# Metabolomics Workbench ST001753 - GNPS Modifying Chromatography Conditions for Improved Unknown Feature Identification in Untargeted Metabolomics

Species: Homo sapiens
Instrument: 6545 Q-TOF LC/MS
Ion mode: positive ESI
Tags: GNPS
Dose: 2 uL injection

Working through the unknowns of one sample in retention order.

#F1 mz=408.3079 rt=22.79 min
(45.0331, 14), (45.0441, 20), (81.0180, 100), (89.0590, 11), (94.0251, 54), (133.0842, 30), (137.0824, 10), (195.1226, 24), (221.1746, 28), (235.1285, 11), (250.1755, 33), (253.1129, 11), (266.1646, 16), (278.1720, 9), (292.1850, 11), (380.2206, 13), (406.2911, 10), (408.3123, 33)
Fragments with one fitting formula: 89.0590 C4H9O2+, 45.0331 C2H5O+. Formula: undetermined. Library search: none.

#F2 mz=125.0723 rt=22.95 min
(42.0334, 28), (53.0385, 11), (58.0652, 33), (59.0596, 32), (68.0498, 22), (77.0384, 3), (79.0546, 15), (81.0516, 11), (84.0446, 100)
Fragments with one fitting formula: 84.0446 C4H6NO+, 79.0546 C6H7+, 68.0498 C4H6N+, 58.0652 C3H8N+, 53.0385 C4H5+, 42.0334 C2H4N+. Possible markers: 84.0446 (glutamate or glutamine fragment). Formula: undetermined. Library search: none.

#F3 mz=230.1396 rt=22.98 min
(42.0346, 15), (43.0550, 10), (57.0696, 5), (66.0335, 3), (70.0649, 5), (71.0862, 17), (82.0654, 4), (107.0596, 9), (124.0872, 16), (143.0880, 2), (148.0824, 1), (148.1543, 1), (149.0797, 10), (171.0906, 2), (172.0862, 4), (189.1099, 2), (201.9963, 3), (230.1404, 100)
The ion is C12H16N5+. Likely class: Diazines. This scan alone may not settle the call. Estimated probability 0.91.
Fragment ions: m/z 230.1404 C12H16N5+ precursor; m/z 172.0862 C10H10N3+ loss of C2H6N2; m/z 171.0906 C11H11N2+ loss of CH5N3; m/z 124.0872 C6H10N3+; m/z 107.0596 C6H7N2+; m/z 82.0654 C5H8N+; m/z 71.0862 C5H11+; m/z 70.0649 C4H8N+; m/z 66.0335 C4H4N+; m/z 57.0696 C4H9+; m/z 43.0550 C3H7+; m/z 42.0346 C2H4N+

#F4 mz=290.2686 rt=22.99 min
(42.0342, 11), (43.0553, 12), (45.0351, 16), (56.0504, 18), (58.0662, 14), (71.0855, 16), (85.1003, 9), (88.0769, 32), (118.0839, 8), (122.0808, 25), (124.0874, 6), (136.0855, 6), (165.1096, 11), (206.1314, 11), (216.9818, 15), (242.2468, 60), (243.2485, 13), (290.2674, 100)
The ion is C16H36NO3+. This scan alone may not settle the call.

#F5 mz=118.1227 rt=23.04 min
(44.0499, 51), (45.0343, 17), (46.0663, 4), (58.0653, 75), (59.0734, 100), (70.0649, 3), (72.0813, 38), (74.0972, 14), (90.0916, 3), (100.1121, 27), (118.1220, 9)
[M+H]+ of C6H15NO, probably N,N-Diethylethanolamine, CCN(CC)CCO. Likely class: Organonitrogen compounds. Estimated probability 0.80.
Ranked candidates for C6H15NO [M+H]+: N,N-Diethylethanolamine, CCN(CC)CCO: 0.80; other: 0.20
Fragment ions: m/z 118.1220 C6H16NO+ precursor; m/z 100.1121 C6H14N+ loss of H2O; m/z 74.0972 C4H12N+ loss of C2H4O; m/z 72.0813 C4H10N+ loss of C2H6O; m/z 58.0653 C3H8N+ loss of C3H8O; m/z 45.0343 C2H5O+ loss of C4H11N; m/z 44.0499 C2H6N+ loss of C4H10O

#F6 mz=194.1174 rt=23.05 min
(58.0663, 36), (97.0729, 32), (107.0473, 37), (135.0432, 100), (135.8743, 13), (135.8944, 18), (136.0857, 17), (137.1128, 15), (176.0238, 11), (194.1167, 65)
Ion formula probably C11H16NO2+. This spectrum alone may not be enough to confirm it.

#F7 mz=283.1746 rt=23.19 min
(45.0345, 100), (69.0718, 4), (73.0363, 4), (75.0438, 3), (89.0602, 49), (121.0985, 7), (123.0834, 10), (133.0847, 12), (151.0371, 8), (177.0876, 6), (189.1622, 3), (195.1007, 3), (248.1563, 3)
The ion is C12H27O7+. This scan alone may not settle the call.

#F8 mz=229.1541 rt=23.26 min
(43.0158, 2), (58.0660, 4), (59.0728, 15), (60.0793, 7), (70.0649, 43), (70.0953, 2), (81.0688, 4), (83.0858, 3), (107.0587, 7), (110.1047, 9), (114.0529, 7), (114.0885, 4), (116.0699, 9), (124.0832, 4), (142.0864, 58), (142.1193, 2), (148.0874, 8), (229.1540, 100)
[M]+ of C11H21N2O3; best candidate, uncertain: Tmap, CC(C(=O)N1CCCC1C(=O)[O-])[N+](C)(C)C. Likely class: Carboxylic acids and derivatives. Estimated probability 0.66.
Ranked candidates for C11H20N2O3 [M]+: Tmap, CC(C(=O)N1CCCC1C(=O)[O-])[N+](C)(C)C: 0.66; other: 0.34
Fragment ions: m/z 229.1540 C11H21N2O3+ precursor; m/z 148.0874 C10H12O+•; m/z 142.0864 C7H12NO2+ loss of C4H9NO; m/z 116.0699 C5H10NO2+; m/z 83.0858 C6H11+; m/z 81.0688 C6H9+; m/z 70.0649 C4H8N+

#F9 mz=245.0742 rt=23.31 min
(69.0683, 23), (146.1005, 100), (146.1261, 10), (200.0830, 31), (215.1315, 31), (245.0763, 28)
Ion formula probably C7H14N2NaO6+. This scan alone may not settle the call.

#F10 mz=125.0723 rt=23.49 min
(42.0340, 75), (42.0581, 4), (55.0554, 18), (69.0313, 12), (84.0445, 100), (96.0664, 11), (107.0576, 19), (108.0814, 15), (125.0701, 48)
Fragments with one fitting formula: 84.0445 C4H6NO+, 42.0340 C2H4N+. Possible markers: 84.0445 (glutamate or glutamine fragment). Formula: undetermined. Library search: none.

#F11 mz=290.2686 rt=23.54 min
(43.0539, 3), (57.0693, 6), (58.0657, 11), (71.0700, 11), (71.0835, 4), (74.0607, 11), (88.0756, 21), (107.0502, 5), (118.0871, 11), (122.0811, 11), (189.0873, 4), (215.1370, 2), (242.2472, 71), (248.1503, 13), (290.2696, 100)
[M+H]+ of C16H35NO3; a weak lead is N,N-bis(2-hydroxyethyl)dodecan-1-amine oxide, CCCCCCCCCCCC[N+]([O-])(CCO)CCO or something close to it. Estimated probability 0.50.
Ranked candidates for C16H35NO3 [M+H]+: N,N-bis(2-hydroxyethyl)dodecan-1-amine oxide, CCCCCCCCCCCC[N+]([O-])(CCO)CCO: 0.29; other: 0.71
Fragment ions: m/z 290.2696 C16H36NO3+ precursor; m/z 242.2472 C15H32NO+ loss of CH4O2; m/z 122.0811 C4H12NO3+; m/z 88.0756 C4H10NO+; m/z 74.0607 C3H8NO+; m/z 58.0657 C3H8N+; m/z 57.0693 C4H9+; m/z 43.0539 C3H7+

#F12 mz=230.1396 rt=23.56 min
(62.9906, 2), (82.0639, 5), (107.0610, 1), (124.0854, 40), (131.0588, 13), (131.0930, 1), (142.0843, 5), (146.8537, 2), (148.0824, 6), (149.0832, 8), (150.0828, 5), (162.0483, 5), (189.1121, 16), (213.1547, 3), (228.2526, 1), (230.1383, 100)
The ion is C12H16N5+. This scan alone may not settle the call.

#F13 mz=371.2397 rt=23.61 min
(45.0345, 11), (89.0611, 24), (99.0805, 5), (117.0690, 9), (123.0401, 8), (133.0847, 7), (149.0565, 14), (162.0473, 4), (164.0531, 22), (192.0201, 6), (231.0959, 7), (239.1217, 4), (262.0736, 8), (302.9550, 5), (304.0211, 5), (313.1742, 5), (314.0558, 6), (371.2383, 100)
Fragments with one fitting formula: 117.0690 C9H9+, 99.0805 C6H11O+. Formula: undetermined. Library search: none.

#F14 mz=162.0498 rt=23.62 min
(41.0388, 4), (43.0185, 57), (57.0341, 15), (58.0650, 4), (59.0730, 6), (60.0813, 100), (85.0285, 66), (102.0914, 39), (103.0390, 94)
Formula: undetermined. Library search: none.

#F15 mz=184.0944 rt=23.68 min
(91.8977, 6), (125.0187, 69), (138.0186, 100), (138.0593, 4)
The ion is C7H15NNaO3+. This scan alone may not settle the call. Some main peaks are unassigned, so the spectrum may be mixed.
